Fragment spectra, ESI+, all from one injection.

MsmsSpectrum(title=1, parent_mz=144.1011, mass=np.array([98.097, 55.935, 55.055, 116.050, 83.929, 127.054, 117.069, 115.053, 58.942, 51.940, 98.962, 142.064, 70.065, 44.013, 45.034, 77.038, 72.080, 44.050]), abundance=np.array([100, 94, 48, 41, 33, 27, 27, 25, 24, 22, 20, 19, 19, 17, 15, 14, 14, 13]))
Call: Ion formula probably C7H14NO2+.

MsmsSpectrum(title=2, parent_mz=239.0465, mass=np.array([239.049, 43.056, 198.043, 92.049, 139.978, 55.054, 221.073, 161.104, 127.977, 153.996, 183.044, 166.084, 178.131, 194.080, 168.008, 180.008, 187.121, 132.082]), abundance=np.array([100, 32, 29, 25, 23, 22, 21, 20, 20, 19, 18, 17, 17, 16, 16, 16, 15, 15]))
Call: Low-mass fragments fit 92.049 C6H6N+, 55.054 C4H7+.

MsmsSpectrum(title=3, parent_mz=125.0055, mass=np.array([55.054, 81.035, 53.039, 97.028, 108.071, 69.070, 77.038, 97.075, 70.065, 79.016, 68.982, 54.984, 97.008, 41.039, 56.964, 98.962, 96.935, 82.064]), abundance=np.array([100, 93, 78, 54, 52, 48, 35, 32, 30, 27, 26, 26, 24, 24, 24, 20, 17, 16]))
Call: Low-mass fragments fit 53.039 C4H5+.

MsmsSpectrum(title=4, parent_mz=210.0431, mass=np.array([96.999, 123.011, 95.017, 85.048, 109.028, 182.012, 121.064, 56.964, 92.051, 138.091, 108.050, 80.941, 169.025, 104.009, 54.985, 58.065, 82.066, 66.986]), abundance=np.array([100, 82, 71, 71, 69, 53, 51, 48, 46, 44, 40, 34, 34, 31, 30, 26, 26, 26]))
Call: Mass differences fit C2H4 to 182.012. Low-mass fragments fit 92.051 C6H6N+, 82.066 C5H8N+, 58.065 C3H8N+. Formula candidates: C6H12NO5S+, score 0.29.

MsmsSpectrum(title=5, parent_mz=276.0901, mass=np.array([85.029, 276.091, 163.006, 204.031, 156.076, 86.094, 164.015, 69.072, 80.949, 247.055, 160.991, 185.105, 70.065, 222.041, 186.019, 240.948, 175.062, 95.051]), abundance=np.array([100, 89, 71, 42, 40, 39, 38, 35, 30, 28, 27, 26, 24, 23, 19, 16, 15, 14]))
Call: Low-mass fragments fit 85.029 C4H5O2+, 70.065 C4H8N+. Commonly read as 70.065 (proline immonium), though other structures fit. Formula candidates: C11H18NO5S+, score 0.11.

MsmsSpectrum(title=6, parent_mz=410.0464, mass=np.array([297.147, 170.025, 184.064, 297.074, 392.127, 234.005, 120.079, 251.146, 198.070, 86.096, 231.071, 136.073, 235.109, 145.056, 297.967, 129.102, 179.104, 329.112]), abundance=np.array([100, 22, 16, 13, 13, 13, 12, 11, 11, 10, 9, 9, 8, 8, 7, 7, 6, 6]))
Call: Low-mass fragments fit 86.096 C5H12N+.

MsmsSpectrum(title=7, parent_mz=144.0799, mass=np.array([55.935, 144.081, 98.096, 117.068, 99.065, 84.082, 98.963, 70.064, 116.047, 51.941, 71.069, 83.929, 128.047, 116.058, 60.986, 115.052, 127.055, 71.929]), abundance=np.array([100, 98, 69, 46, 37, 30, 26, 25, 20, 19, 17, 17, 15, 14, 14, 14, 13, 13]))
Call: Mass differences fit HCN to 117.068, C2H4 to 116.047. Low-mass fragments fit 127.055 C10H7+.

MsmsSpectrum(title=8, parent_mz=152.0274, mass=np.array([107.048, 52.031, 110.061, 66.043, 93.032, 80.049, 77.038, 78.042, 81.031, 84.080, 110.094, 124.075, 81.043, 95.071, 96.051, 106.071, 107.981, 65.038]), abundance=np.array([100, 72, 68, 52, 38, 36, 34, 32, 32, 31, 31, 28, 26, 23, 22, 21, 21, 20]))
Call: Low-mass fragments fit 77.038 C6H5+.

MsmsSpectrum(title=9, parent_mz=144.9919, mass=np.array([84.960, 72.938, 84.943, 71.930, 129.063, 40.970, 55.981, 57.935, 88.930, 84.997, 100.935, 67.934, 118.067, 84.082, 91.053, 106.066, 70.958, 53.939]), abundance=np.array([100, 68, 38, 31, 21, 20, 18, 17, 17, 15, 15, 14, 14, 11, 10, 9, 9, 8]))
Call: Mass differences fit C4H8 to 88.930.

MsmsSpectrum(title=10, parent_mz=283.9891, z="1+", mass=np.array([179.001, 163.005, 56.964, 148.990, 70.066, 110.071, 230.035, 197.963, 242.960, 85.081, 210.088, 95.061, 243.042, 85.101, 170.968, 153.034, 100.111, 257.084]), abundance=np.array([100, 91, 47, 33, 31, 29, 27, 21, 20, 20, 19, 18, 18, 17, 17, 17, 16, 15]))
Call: Low-mass fragments fit 70.066 C4H8N+. Commonly read as 70.066 (proline immonium), though other structures fit.

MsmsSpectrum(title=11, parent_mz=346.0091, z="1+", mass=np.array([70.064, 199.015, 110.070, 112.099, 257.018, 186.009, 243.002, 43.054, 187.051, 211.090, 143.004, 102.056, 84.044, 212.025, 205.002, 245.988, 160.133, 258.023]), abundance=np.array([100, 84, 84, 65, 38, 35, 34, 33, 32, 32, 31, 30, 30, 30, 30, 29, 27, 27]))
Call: Low-mass fragments fit 102.056 C4H8NO2+, 84.044 C4H6NO+, 70.064 C4H8N+, 43.054 C3H7+. Commonly read as 84.044 (glutamate or glutamine fragment), 70.064 (proline immonium), though other structures fit. Formula candidates: C12H13ClN3O3S2+, score 0.08.

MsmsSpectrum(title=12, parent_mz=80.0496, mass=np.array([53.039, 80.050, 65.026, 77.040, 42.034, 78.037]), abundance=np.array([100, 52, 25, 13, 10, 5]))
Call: Tentatively Pyridine, c1ccncc1 (C5H5N, [M+H]+).
Assigned peaks: 42.034: C2H4N+ (loss of C3H2); 53.039: C4H5+ (loss of HCN); 65.026: C4H3N+•; 80.050: C5H6N+ precursor
Ranked candidates for C5H5N [M+H]+: 0.63 Pyridine, c1ccncc1; 0.37 other

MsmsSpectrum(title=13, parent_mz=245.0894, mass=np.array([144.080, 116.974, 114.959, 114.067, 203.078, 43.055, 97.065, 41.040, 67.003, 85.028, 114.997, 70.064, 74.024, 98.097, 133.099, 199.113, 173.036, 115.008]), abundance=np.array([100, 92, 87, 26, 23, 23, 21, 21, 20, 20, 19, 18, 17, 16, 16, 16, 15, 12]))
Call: Mass differences fit C2H2O to 203.078. Low-mass fragments fit 144.080 C10H10N+, 98.097 C6H12N+, 74.024 C2H4NO2+, 70.064 C4H8N+, 43.055 C3H7+. Commonly read as 70.064 (proline immonium), though other structures fit.

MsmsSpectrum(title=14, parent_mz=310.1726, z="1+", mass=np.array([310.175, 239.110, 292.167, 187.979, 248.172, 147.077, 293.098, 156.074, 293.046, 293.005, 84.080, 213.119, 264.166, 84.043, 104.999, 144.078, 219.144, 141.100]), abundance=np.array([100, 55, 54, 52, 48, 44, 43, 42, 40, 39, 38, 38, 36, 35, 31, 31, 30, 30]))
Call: Mass differences fit CH2O2 to 264.166. Low-mass fragments fit 84.080 C5H10N+. Commonly read as 84.080 (lysine or pipecolate immonium), though other structures fit.

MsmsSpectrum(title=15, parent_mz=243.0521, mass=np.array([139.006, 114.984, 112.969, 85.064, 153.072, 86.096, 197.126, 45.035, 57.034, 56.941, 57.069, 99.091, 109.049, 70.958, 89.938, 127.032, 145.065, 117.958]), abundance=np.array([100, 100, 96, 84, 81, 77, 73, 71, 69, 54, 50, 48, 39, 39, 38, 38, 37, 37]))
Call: Low-mass fragments fit 109.049 C3H9O4+, 99.091 C5H11N2+, 57.069 C4H9+, 57.034 C3H5O+, 45.035 C2H5O+.

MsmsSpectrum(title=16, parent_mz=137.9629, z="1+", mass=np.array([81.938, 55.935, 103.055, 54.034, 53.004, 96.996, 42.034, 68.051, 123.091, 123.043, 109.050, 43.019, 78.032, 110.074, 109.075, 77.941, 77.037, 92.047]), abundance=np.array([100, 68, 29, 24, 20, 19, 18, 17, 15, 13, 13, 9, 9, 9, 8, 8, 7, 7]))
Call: Reads as iron adduct ion (FeC4H4NO+). This scan alone may not settle the call.

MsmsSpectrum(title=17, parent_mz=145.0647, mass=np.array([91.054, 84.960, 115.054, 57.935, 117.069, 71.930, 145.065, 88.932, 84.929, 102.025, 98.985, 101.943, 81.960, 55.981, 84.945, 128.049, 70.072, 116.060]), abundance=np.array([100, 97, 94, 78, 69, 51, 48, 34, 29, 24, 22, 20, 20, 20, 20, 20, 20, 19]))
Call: Likely formula C10H8O ([M+H]+, ion C10H9O+). Much of the strong signal is not assigned to this ion.

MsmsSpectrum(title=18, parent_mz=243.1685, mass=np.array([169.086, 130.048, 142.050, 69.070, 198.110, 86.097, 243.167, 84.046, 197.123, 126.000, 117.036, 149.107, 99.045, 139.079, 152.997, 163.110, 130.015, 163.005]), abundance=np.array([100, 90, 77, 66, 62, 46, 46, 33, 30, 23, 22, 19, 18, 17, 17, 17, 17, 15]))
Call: Mass differences fit C2H7N to 198.110. Low-mass fragments fit 142.050 C6H8NO3+, 86.097 C5H12N+. Commonly read as 86.097 (leucine or isoleucine immonium), though other structures fit.

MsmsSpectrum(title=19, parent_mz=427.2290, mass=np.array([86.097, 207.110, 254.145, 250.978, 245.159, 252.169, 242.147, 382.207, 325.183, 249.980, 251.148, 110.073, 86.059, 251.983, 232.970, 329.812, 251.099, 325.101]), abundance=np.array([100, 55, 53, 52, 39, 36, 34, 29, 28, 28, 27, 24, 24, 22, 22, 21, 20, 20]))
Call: Mass differences fit CH3NO to 382.207. Low-mass fragments fit 86.097 C5H12N+, 86.059 C4H8NO+. Commonly read as 86.097 (leucine or isoleucine immonium), though other structures fit.

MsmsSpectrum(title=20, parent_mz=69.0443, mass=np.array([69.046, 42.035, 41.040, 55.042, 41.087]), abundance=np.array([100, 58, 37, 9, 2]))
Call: Likely formula C3H4N2 ([M+H]+, ion C3H5N2+).
Assigned peaks: 42.035: C2H4N+ (loss of HCN); 69.046: C3H5N2+ precursor

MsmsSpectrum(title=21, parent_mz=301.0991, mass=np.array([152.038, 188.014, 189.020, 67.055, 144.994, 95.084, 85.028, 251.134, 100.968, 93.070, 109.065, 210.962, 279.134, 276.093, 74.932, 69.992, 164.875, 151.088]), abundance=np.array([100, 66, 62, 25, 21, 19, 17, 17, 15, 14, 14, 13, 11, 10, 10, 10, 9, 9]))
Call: Low-mass fragments fit 93.070 C7H9+, 67.055 C5H7+. Formula candidates: C16H14FN2O3+, score 0.15.

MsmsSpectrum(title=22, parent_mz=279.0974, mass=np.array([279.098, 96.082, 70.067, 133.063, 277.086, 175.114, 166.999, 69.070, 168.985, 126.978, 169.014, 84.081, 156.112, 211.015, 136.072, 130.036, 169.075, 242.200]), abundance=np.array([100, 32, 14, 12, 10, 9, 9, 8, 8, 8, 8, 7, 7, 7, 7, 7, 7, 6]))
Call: Low-mass fragments fit 84.081 C5H10N+, 69.070 C5H9+. Commonly read as 84.081 (lysine or pipecolate immonium), though other structures fit.

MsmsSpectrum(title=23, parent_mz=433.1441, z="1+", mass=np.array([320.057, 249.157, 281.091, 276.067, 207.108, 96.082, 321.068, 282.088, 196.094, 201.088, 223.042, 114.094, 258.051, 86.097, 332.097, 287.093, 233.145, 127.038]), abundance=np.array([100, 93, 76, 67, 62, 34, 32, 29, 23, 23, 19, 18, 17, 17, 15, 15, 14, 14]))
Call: Low-mass fragments fit 96.082 C6H10N+, 86.097 C5H12N+. Commonly read as 86.097 (leucine or isoleucine immonium), though other structures fit. Formula candidates: C21H25N2O6S+, score 0.08.

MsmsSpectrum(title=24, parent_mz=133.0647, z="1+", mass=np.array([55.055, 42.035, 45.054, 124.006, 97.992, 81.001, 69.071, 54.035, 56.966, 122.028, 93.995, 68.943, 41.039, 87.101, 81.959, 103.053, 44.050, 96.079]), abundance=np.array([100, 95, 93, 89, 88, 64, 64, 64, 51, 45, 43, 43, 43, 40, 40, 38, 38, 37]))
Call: Ion formula probably C9H9O+. Much of the strong signal is not assigned to this ion.

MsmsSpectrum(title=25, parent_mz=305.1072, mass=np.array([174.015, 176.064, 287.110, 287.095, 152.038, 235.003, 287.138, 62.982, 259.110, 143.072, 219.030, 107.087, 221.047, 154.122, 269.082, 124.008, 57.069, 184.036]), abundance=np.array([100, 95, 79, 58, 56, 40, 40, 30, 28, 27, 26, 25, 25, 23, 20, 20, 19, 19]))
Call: Mass differences fit H2O to 287.095, C5H7NO3 to 176.064. Low-mass fragments fit 57.069 C4H9+.

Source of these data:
Sample origin: Homo sapiens
Acquired on: 6545 Q-TOF LC/MS
Study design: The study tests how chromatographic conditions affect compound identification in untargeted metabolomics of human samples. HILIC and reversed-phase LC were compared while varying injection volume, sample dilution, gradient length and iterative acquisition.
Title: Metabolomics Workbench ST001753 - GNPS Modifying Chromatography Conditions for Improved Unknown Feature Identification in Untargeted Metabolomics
Keywords: GNPS
